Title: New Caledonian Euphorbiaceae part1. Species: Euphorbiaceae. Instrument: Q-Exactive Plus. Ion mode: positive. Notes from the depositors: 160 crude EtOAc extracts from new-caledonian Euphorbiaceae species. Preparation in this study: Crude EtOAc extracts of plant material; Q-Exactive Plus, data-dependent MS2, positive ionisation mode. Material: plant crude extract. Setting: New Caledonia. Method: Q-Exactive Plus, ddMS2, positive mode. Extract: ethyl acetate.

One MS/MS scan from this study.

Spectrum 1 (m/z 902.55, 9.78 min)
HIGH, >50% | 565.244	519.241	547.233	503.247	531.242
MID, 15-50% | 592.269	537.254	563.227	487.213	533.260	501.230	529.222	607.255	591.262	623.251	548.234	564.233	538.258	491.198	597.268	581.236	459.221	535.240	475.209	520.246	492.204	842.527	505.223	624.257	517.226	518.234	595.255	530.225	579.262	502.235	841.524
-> Best ion formula, uncertain: C55H73N4O7+. The selected precursor is its M+1 isotope peak. Estimated probability 0.63.
